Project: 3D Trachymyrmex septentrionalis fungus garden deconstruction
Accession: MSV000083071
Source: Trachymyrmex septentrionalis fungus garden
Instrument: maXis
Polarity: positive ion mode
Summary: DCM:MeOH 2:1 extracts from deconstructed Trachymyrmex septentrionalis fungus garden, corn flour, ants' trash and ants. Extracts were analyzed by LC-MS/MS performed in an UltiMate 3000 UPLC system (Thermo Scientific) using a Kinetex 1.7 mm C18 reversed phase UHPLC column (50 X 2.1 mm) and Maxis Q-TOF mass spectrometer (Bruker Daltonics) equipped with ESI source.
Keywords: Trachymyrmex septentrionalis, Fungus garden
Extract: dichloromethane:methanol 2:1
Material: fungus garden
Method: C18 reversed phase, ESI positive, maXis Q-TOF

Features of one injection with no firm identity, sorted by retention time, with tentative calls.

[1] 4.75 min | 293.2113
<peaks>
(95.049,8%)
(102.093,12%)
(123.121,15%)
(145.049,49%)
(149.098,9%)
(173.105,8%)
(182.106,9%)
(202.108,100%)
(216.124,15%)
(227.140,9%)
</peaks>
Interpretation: Best ion formula, uncertain: C18H29O3+. This scan alone may not settle the call. Some main peaks are unassigned, so the spectrum may be mixed.

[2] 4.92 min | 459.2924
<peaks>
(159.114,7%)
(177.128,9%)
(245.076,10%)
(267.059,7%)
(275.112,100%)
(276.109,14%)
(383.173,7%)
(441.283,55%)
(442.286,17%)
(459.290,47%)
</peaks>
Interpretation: Likely formula C22H44O8 ([M+Na]+, ion C22H44NaO8+). This scan alone may not settle the call. (p = 0.78).
Assigned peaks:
177.128 C12H17O+
275.112 C10H20NaO7+
441.283 C22H42NaO7+ (H2O lost)
459.290 precursor

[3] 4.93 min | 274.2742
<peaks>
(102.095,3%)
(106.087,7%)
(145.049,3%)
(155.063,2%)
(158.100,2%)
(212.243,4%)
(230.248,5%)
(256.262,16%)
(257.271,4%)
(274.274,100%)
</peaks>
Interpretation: Likely formula C16H35NO2 ([M+H]+, ion C16H36NO2+).

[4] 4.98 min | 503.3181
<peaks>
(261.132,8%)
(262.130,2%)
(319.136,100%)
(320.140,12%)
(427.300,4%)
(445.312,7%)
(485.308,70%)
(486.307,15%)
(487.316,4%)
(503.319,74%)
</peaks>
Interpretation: Likely formula C24H48O9 ([M+Na]+, ion C24H48NaO9+). (p = 0.83).
Assigned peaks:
261.132 C10H22NaO6+
319.136 C12H24NaO8+
485.308 C24H46NaO8+ (H2O lost)
503.319 precursor

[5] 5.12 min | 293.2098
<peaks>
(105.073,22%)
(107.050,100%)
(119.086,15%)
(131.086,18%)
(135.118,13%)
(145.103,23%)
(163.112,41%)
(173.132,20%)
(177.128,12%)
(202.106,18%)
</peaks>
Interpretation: Likely formula C18H28O3 ([M+H]+, ion C18H29O3+). (p = 0.79).
Assigned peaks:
107.050 C7H7O+
119.086 C9H11+
131.086 C10H11+
135.118 C10H15+
163.112 C11H15O+
177.128 C12H17O+

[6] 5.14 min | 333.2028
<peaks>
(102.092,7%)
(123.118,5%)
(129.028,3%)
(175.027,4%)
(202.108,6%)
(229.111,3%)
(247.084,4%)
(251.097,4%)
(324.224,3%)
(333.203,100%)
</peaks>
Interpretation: Ion formula C18H30NaO4+; adduct and structure open. This ion alone may not settle the call.

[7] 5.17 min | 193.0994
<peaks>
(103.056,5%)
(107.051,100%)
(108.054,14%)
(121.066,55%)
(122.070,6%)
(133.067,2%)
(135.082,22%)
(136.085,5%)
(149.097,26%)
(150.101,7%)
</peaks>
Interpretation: By mass alone: 135.082 C9H11O+, 121.066 C8H9O+. No formula scored well. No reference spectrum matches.

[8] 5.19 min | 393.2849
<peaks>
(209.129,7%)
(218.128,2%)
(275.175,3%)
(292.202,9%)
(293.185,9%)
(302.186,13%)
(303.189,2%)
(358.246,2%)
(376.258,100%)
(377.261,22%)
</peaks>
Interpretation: [M+NH4]+ of C21H33N3O3; best candidate, uncertain: CC(C)(C)C(=O)Nc1cc(NC(=O)C(C)(C)C)cc(NC(=O)C(C)(C)C)c1. Class: Benzene and substituted derivatives. (p = 0.67).
Possible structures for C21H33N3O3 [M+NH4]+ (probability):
CC(C)(C)C(=O)Nc1cc(NC(=O)C(C)(C)C)cc(NC(=O)C(C)(C)C)c1 0.67
N-[3,5-bis(2-methylbutanoylamino)phenyl]-2-methylbutanamide, CCC(C)C(=O)Nc1cc(NC(=O)C(C)CC)cc(NC(=O)C(C)CC)c1 0.05
not listed 0.28
Assigned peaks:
209.129 C11H17N2O2+
292.202 C16H26N3O2+
293.185 C16H25N2O3+
376.258 C21H34N3O3+ (NH3 lost)

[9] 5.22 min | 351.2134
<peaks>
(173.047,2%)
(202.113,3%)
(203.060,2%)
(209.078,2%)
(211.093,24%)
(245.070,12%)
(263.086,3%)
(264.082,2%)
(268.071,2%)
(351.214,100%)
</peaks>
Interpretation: Ion formula C18H32NaO5+; adduct and structure open. This scan alone may not settle the call.

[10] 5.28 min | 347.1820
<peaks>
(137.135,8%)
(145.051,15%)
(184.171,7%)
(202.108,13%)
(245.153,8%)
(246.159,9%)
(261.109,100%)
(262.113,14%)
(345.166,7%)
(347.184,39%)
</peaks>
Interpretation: Best ion formula, uncertain: C18H28NaO5+. This ion alone may not settle the call.

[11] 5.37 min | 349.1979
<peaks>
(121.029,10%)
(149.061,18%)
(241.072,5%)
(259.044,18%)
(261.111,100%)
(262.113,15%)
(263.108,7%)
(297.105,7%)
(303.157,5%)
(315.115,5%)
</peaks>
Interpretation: Best ion formula, uncertain: C18H30NaO5+. This ion alone may not settle the call. (p = 0.74).
Assigned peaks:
121.029 C7H5O2+
261.111 C13H18NaO4+ (C5H12O lost)
303.157 C16H24NaO4+ (C2H6O lost)

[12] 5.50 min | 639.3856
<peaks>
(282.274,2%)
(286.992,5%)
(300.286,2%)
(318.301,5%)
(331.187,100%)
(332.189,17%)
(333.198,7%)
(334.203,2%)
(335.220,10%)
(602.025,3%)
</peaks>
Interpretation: Best ion formula, uncertain: C36H56NaO8+. This scan alone may not settle the call.

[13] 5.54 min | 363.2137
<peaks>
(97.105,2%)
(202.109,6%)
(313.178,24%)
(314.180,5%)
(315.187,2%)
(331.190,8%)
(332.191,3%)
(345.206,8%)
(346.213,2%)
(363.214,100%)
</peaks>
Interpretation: Best ion formula, uncertain: C19H32NaO5+. (p = 0.63).
Assigned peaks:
331.190 C18H28NaO4+ (CH4O lost)
345.206 C19H30NaO4+ (H2O lost)
363.214 precursor

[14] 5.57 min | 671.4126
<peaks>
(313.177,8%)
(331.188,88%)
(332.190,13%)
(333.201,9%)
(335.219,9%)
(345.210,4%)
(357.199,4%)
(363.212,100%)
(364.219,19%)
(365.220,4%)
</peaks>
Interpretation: Best ion formula, uncertain: C37H60NaO9+. (p = 0.61).
Assigned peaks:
313.177 C18H26NaO3+
331.188 C18H28NaO4+
335.219 C18H32NaO4+
363.212 C28H27+

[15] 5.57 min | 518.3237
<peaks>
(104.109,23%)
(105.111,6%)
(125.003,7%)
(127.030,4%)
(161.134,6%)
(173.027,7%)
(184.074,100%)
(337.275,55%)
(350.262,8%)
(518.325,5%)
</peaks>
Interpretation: Tentatively the lipid LPC 18:3 (C26H48NO7P, [M+H]+). (p = 0.65).
Assigned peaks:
161.134 C12H17+
184.074 C5H15NO4P+
337.275 C21H37O3+
518.325 precursor

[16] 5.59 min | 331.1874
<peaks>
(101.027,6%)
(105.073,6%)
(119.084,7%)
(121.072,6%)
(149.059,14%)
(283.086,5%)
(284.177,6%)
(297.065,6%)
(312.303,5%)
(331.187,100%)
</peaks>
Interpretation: Best ion formula, uncertain: C18H28NaO4+. This scan alone may not settle the call.

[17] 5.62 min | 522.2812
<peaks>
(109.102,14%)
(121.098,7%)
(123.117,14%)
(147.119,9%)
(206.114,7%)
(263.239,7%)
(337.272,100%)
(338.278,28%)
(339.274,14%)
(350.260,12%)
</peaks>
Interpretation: Ion formula C24H45NO9P+; adduct and structure open. This scan alone may not settle the call.

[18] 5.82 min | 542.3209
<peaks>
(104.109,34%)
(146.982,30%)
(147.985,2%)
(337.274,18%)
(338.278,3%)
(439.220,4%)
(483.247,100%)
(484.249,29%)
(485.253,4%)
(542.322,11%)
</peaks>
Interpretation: Best ion formula, uncertain: C26H50NNaO7P+. This scan alone may not settle the call.

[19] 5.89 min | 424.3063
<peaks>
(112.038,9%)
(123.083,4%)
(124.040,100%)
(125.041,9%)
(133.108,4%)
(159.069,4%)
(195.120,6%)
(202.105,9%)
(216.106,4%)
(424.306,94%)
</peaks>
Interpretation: Best ion formula, uncertain: C24H42NO5+. This scan alone may not settle the call. (p = 0.82).
Assigned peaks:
124.040 C6H6NO2+
424.306 precursor

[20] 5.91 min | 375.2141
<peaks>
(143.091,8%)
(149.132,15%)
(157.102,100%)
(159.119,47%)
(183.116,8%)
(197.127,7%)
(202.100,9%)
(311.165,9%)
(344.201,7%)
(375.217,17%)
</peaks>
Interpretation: By mass alone: 157.102 C12H13+. No formula scored well. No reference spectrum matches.

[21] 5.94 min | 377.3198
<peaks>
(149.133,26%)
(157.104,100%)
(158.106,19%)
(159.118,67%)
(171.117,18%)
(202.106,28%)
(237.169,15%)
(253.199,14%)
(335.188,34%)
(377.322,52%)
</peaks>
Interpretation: Best ion formula, uncertain: C28H41+. This scan alone may not settle the call. Some main peaks are unassigned, so the spectrum may be mixed.

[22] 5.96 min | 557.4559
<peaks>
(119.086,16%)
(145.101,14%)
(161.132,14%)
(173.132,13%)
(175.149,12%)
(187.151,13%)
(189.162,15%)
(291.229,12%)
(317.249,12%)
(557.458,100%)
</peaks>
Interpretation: Best ion formula, uncertain: C36H61O4+. This scan alone may not settle the call.

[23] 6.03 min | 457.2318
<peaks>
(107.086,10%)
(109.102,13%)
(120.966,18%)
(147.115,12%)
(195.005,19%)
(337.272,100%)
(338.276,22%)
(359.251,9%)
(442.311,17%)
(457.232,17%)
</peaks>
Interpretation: Likely the lipid LPA 18:2 (C21H39O7P, [M+Na]+). (p = 0.83).
Assigned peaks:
107.086 C8H11+
109.102 C8H13+
337.272 C19H38NaO3+
457.232 precursor

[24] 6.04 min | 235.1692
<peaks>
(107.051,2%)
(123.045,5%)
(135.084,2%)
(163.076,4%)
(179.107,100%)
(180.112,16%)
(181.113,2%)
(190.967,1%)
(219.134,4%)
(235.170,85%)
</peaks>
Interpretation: [M+H]+ of C15H22O2; best candidate, uncertain: 3,5-Ditert-butyl-4-hydroxybenzaldehyde, CC(C)(C)c1cc(C=O)cc(C(C)(C)C)c1O. This scan alone may not settle the call. (p = 0.68).
Possible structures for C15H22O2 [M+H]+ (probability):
3,5-Ditert-butyl-4-hydroxybenzaldehyde, CC(C)(C)c1cc(C=O)cc(C(C)(C)C)c1O 0.68
3,5-Di-tert-butylsalicylaldehyde, CC(C)(C)c1cc(C=O)c(O)c(C(C)(C)C)c1 0.14
3,5-Di-tert-butylbenzoic acid, CC(C)(C)c1cc(C(=O)O)cc(C(C)(C)C)c1 0.04
not listed 0.14
Assigned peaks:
123.045 C7H7O2+
163.076 C10H11O2+ (C5H12 lost)
179.107 C11H15O2+ (C4H8 lost)
235.170 precursor

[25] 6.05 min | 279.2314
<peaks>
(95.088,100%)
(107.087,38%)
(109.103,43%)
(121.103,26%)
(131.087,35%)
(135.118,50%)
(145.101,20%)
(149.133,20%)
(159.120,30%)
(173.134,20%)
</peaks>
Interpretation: Ion formula C18H31O2+; adduct and structure open.

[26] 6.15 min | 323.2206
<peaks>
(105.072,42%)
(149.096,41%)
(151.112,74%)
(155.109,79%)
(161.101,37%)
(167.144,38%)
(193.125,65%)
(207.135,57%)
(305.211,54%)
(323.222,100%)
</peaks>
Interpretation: Ion formula C19H31O4+; adduct and structure open. This scan alone may not settle the call. Some main peaks are unassigned, so the spectrum may be mixed.

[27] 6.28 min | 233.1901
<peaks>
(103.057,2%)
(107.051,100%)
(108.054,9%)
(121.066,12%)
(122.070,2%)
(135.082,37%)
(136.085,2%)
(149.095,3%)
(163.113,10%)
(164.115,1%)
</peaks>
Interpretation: Best ion formula, uncertain: C16H25O+. This spectrum alone may not be enough to confirm it. Some main peaks are unassigned, so the spectrum may be mixed.

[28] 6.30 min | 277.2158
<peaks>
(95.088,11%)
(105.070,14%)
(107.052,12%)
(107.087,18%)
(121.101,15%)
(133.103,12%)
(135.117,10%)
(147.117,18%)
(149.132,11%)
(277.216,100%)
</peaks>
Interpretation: Ion formula C18H29O2+; adduct and structure open.

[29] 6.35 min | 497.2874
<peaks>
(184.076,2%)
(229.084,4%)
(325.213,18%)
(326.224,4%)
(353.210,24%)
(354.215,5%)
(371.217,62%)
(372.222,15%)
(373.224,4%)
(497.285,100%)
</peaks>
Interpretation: Best ion formula, uncertain: C28H42NaO6+. This ion alone may not settle the call.

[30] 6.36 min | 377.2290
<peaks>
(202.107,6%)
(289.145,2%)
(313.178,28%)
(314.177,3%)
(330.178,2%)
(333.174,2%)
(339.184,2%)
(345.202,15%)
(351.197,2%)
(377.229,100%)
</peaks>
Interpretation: Best ion formula, uncertain: C20H34NaO5+. This scan alone may not settle the call. (p = 0.80)

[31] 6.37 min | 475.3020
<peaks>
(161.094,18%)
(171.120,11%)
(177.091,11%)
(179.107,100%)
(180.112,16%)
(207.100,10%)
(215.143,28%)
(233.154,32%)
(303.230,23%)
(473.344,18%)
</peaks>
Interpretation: Best ion formula, uncertain: C28H43O6+. This scan alone may not settle the call. (p = 0.79).
Assigned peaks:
177.091 C11H13O2+
179.107 C11H15O2+
215.143 C15H19O+
233.154 C15H21O2+

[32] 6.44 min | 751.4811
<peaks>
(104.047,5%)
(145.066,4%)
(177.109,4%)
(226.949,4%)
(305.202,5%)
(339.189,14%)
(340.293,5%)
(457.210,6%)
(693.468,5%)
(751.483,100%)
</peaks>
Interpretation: Best ion formula, uncertain: C36H72NaO14+. This scan alone may not settle the call.

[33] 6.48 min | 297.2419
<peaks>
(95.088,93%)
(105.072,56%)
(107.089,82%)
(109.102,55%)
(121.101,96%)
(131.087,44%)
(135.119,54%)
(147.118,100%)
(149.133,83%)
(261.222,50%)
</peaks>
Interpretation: Ion formula C18H33O3+; adduct and structure open. Some main peaks are unassigned, so the spectrum may be mixed.

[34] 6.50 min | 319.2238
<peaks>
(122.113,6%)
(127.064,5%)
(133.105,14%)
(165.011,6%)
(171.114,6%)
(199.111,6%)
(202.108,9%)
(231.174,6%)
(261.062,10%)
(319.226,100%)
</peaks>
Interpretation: Ion formula C18H32NaO3+; adduct and structure open. This ion alone may not settle the call.
